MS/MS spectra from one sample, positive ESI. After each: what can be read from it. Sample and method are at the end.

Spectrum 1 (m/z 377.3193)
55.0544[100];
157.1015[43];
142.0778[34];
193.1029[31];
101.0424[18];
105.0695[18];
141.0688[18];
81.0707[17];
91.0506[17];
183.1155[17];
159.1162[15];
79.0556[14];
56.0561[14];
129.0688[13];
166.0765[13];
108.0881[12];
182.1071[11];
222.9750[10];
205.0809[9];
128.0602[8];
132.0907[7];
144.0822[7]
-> Best ion formula, uncertain: C28H41+. A better scan would help confirm this. (p = 0.90). Elutes at 716 s.

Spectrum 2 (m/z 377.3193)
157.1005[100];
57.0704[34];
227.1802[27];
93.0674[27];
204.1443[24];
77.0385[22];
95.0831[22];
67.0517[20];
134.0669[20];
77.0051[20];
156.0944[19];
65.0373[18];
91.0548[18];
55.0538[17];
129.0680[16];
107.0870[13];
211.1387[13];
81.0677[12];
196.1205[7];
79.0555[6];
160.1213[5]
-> Composition C28H41+; not identified further. A better scan would help confirm this. Elutes at 717 s.

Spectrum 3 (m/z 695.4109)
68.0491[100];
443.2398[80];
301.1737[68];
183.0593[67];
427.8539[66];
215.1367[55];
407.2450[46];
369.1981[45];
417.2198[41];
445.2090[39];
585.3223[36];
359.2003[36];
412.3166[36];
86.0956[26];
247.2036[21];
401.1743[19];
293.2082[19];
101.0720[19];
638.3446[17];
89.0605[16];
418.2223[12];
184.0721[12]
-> By mass alone: 89.0605 C4H9O2+, 86.0956 C5H12N+, 68.0491 C4H6N+. Elutes at 717 s.

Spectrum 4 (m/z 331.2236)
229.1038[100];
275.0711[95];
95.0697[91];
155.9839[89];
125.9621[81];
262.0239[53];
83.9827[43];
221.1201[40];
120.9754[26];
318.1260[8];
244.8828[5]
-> Best ion formula, uncertain: C19H32NaO3+. Another ion of the same compound would help confirm this. Much of the strong signal is not assigned to this ion. Elutes at 717 s.

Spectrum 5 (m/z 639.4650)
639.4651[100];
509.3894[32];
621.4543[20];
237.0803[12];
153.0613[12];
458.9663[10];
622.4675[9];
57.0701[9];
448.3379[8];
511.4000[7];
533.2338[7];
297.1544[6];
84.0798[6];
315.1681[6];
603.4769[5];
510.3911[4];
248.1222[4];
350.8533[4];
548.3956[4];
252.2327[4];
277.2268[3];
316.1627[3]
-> Losses from the precursor: H2O to 621.4543. By mass alone: 84.0798 C5H10N+, 57.0701 C4H9+. Elutes at 719 s.

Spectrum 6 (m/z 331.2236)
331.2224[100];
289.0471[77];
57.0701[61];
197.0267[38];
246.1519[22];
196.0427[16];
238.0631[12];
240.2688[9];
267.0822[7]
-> Composition C19H32NaO3+; not identified further. Another ion of the same compound would help confirm this. Elutes at 719 s.

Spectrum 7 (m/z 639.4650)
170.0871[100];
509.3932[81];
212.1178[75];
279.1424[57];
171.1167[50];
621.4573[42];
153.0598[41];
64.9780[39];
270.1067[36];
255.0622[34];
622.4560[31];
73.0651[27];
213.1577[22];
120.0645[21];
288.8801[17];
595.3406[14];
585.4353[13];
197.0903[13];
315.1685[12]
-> Losses from the precursor: H2O to 621.4573, 3 H2O to 585.4353. By mass alone: 171.1167 C13H15+, 120.0645 C4H10NO3+, 73.0651 C4H9O+. Elutes at 720 s.

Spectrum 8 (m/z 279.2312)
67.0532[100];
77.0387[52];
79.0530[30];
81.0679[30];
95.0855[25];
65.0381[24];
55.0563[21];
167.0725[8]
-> Assigned ions: 95.0855 C7H11+, 77.0387 C6H5+, 67.0532 C5H7+, 65.0381 C5H5+. Ion C18H31O2+, likely [M+H]+ of C18H30O2; structure open. (p = 0.72). Elutes at 720 s.

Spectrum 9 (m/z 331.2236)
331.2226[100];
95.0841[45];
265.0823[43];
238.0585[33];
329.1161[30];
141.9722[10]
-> Composition C19H32NaO3+; not identified further. Another ion of the same compound would help confirm this. Elutes at 721 s.

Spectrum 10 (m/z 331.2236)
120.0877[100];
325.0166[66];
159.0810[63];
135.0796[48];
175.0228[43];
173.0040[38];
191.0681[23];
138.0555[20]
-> Composition C19H32NaO3+; not identified further. Another ion of the same compound would help confirm this. Much of the strong signal is not assigned to this ion. Elutes at 721 s.

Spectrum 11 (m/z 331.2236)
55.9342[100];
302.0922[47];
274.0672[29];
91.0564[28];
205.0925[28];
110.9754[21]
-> Composition C19H32NaO3+; not identified further. Another ion of the same compound would help confirm this. Much of the strong signal is not assigned to this ion. Elutes at 721 s.

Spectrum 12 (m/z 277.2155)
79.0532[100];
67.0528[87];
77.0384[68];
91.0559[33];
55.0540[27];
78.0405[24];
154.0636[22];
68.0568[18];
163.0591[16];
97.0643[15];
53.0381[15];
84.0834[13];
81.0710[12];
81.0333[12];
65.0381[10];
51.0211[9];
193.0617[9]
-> Composition C18H29O2+; not identified further. A better scan would help confirm this. (p = 0.97). Elutes at 721 s.

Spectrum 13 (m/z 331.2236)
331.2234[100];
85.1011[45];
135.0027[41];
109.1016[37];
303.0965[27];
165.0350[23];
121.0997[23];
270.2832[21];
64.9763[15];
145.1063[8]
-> Best ion formula, uncertain: C19H32NaO3+. Another ion of the same compound would help confirm this. Elutes at 721 s.

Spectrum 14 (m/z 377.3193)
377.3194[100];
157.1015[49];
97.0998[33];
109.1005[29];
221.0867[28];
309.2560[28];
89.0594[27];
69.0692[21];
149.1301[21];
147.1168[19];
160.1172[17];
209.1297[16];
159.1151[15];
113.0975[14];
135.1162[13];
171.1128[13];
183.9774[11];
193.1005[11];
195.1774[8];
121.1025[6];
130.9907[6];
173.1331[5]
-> Losses from the precursor: C5H8 to 309.2560. Composition C28H41+; not identified further. A better scan would help confirm this. Elutes at 722 s.

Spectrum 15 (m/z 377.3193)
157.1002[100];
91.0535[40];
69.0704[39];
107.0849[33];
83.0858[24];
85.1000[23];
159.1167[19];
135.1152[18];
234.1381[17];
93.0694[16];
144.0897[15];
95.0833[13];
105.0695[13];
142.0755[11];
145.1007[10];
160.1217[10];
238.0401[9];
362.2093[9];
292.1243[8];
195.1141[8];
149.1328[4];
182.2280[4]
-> Composition C28H41+; not identified further. A better scan would help confirm this. (p = 0.96). Elutes at 722 s.
Chance of each structure for C28H44O2 [M+H-2H2O]+: 0.06 CC1=C(C=CC2=CCCC3(C)C2CCC3C(C)C=CC(C)C(C)C)CC(O)CC1O; 0.05 CC(C)C(C)C=CC(C)C1CCC2C3=C(CCC21C)C1(C)CCC(O)CC1(O)C=C3 (in silico); 0.89 none of these

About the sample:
The study covers: Tolypocladium inflatum, Tolypocladium geodes, Tolypocladium cylindrosporum, Tolypocladium tundrense
Mass spectrometer: 6545 Q-TOF LC/MS
Study design: Prefractions and HPLC fractions from four Tolypocladium fungal species were analysed by LC-MS and molecular networking to find peptaibols and related peptides such as tolypocladamide. The runs include methanol blanks and successive fractionation steps of T. inflatum.
Preparation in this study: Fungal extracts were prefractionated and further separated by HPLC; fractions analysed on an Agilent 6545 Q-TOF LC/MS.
Project: Dataset Creation from GNPS Molcular Networking
Accession: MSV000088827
